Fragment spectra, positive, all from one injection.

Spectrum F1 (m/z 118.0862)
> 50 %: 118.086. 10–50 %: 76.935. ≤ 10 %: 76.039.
Ion formula C5H12NO2+; adduct and structure open. This scan alone may not settle the call. Retention time: 664 s.

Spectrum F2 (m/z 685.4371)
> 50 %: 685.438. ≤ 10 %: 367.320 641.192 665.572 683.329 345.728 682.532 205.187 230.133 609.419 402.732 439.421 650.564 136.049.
Ion formula C42H63NaO4P+; adduct and structure open. Another ion of the same compound would help confirm this. Retention time: 669 s.

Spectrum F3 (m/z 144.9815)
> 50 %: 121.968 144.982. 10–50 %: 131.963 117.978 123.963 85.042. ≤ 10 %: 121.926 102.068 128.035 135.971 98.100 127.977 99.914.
Likely inorganic or metal-containing ion. Retention time: 670 s.

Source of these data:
Source: Mus musculus
Instrument: maXis
Method: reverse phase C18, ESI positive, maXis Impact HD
Treatment: high-fat diet
Antibiotics: none
Material: feces
Time: 11 months
Health: NASH, obesity, HCC
Genotype: wild type
Strain: C57Bl/6
Extract: ethanol-water (9:1)
Dataset: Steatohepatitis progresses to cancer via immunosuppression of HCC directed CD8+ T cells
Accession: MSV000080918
